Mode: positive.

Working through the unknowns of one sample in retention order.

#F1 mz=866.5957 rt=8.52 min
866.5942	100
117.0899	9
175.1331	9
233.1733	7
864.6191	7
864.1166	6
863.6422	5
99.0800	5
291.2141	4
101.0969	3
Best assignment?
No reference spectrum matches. No confident formula.

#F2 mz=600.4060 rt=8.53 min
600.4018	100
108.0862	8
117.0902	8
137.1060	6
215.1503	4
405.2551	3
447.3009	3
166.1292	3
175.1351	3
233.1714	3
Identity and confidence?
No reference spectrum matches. No confident formula.

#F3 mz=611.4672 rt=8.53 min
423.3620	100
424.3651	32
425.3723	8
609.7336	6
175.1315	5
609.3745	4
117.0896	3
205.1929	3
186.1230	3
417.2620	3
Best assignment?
Tentative composition C39H63O5+. This scan alone may not settle the call.
Peaks:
  423.3620 C30H47O+ loss of C9H16O4

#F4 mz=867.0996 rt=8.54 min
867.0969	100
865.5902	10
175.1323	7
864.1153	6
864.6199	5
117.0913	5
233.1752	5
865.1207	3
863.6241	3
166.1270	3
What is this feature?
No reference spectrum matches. No confident formula. Low-mass fragments fit 117.0913 C6H13O2+.

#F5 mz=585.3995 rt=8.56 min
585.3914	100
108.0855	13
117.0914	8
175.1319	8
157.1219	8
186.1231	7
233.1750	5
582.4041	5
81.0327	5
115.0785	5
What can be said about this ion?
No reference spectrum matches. No confident formula. Low-mass fragments fit 157.1219 C9H17O2+, 117.0914 C6H13O2+.

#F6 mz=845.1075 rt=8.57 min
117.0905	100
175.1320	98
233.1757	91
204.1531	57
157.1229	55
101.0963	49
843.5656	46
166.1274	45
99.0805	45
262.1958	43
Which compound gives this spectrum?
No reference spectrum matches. No confident formula. Low-mass fragments fit 101.0963 C6H13O+, 99.0805 C6H11O+.

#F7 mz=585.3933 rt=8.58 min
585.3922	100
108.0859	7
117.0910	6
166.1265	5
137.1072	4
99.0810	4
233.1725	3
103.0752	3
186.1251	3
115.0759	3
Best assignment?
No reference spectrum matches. No confident formula. Low-mass fragments fit 137.1072 C8H13N2+, 117.0910 C6H13O2+, 115.0759 C6H11O2+, 103.0752 C5H11O2+.

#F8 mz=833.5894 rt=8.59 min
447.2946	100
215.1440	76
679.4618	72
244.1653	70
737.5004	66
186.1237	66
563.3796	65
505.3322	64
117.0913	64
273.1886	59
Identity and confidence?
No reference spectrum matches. No confident formula. Low-mass fragments fit 117.0913 C6H13O2+.

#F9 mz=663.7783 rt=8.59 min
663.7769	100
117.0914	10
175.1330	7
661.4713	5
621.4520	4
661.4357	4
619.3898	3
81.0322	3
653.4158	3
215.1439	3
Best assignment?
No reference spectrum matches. No confident formula. Low-mass fragments fit 117.0914 C6H13O2+.

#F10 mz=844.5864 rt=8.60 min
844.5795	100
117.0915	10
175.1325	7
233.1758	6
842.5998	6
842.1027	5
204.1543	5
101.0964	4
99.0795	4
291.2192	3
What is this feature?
Tentative composition C47H84NNaO8P+. Another ion of the same compound would help confirm this.

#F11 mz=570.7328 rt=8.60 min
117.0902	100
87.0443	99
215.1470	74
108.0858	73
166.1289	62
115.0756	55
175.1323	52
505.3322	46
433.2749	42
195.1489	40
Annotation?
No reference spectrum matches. No confident formula. Low-mass fragments fit 115.0756 C6H11O2+, 87.0443 C4H7O2+.

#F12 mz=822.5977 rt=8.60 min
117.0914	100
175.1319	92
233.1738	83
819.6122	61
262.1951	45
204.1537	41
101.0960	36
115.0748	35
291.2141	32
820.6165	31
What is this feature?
Tentative composition C47H85NO8P+.
Peaks:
  101.0960 C6H13O+
  115.0748 C6H11O2+
  117.0914 C6H13O2+
  175.1319 C9H19O3+
  233.1738 C12H25O4+

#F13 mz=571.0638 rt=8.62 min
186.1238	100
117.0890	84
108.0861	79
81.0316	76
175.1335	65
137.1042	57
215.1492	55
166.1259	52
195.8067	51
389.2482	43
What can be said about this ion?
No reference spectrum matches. No confident formula.

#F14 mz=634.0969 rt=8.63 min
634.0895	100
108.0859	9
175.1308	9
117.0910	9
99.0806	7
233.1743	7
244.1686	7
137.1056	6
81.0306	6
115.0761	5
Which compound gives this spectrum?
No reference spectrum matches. No confident formula. Low-mass fragments fit 117.0910 C6H13O2+, 99.0806 C6H11O+.

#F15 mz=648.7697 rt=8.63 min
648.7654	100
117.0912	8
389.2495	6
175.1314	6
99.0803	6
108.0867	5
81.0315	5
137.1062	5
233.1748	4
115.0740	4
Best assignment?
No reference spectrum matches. No confident formula. Low-mass fragments fit 117.0912 C6H13O2+, 99.0803 C6H11O+.

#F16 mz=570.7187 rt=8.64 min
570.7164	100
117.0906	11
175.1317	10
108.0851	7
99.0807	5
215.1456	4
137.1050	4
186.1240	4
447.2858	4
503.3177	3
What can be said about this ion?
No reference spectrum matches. No confident formula. Low-mass fragments fit 117.0906 C6H13O2+, 99.0807 C6H11O+.

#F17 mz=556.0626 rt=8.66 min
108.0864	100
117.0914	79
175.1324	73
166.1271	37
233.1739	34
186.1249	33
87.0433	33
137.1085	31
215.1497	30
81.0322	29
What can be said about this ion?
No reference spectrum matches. No confident formula. Low-mass fragments fit 117.0914 C6H13O2+, 87.0433 C4H7O2+.

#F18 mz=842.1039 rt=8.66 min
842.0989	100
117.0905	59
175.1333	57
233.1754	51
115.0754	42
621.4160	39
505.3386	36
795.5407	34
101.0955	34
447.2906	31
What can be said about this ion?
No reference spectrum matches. No confident formula. Low-mass fragments fit 115.0754 C6H11O2+.

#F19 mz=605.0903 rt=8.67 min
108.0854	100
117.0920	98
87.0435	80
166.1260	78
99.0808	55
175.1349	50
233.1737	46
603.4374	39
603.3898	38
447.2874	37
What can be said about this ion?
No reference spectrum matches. No confident formula. Low-mass fragments fit 99.0808 C6H11O+, 87.0435 C4H7O2+.

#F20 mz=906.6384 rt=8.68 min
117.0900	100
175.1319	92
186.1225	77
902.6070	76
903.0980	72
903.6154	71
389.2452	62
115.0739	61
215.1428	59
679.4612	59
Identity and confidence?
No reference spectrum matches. No confident formula.

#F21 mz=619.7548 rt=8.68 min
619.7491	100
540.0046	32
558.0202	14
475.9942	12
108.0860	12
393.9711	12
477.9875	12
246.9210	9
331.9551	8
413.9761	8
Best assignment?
Likely inorganic or metal-containing ion.

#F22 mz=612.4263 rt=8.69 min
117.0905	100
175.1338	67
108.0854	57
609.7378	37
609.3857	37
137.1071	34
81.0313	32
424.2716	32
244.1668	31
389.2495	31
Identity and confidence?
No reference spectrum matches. No confident formula. Low-mass fragments fit 137.1071 C8H13N2+.

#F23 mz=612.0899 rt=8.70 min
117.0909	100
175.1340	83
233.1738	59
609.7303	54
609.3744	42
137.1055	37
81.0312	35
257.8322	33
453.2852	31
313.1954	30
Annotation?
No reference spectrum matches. No confident formula. Low-mass fragments fit 117.0909 C6H13O2+.

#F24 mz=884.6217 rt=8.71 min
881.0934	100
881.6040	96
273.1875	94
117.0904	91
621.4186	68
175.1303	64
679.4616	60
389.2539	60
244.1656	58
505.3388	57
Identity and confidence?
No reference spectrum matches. No confident formula.

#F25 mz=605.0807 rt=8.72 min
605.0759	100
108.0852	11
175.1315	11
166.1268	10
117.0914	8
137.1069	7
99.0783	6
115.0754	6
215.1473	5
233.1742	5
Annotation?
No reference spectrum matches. No confident formula. Low-mass fragments fit 137.1069 C8H13N2+, 117.0914 C6H13O2+, 115.0754 C6H11O2+.

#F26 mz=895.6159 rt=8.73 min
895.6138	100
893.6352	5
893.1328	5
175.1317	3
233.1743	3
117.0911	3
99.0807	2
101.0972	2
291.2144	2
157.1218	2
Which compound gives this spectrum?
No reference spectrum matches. No confident formula. Low-mass fragments fit 117.0911 C6H13O2+, 99.0807 C6H11O+.

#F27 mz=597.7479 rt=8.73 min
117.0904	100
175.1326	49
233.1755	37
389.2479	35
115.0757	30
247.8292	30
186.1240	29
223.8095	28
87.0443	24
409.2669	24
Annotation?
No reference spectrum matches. No confident formula. Low-mass fragments fit 115.0757 C6H11O2+, 87.0443 C4H7O2+.

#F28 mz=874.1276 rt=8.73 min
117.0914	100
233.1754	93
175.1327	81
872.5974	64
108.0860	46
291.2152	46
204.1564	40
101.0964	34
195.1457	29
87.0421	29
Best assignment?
Tentatively Acetoacetyl-CoA, CC(=O)CC(=O)SCCNC(=O)CCNC(=O)C(O)C(C)(C)COP(=O)(O)OP(=O)(O)OCC1OC(n2cnc3c(N)ncnc32)C(O)C1OP(=O)(O)O or a related isomer (C25H40N7O18P3S, [M+Na]+). This scan alone may not settle the call.
Structure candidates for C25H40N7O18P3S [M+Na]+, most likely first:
  Acetoacetyl-CoA, CC(=O)CC(=O)SCCNC(=O)CCNC(=O)C(O)C(C)(C)COP(=O)(O)OP(=O)(O)OCC1OC(n2cnc3c(N)ncnc32)C(O)C1OP(=O)(O)O (0.27)
  none of these (0.73)
Peaks:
  101.0964 C6H13O+
  117.0914 C6H13O2+
  175.1327 C9H19O3+
  233.1754 C13H21N4+

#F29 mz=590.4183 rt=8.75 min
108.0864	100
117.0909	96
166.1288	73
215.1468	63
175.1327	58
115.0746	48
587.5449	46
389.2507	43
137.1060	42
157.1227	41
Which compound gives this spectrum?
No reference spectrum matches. No confident formula. Low-mass fragments fit 157.1227 C9H17O2+, 117.0909 C6H13O2+.

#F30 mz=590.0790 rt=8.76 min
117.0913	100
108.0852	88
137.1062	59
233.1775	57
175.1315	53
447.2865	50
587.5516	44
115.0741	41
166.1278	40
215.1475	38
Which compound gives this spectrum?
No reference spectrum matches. No confident formula. Low-mass fragments fit 117.0913 C6H13O2+.

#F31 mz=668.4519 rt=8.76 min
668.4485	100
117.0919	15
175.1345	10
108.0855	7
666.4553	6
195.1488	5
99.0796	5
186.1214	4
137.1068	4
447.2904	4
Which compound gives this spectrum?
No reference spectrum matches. No confident formula. Low-mass fragments fit 137.1068 C8H13N2+.

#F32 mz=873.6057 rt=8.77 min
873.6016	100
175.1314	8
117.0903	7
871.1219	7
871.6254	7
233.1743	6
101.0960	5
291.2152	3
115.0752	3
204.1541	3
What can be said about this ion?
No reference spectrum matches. No confident formula. Low-mass fragments fit 115.0752 C6H11O2+, 101.0960 C6H13O+.

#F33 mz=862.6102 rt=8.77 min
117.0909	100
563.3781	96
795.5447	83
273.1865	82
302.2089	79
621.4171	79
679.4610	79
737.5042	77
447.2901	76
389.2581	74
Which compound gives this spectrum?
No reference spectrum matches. No confident formula. Low-mass fragments fit 117.0909 C6H13O2+.

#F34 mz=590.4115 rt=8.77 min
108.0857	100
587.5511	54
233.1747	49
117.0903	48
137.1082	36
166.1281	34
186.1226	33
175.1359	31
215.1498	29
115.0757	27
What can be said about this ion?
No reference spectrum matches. No confident formula. Low-mass fragments fit 115.0757 C6H11O2+.
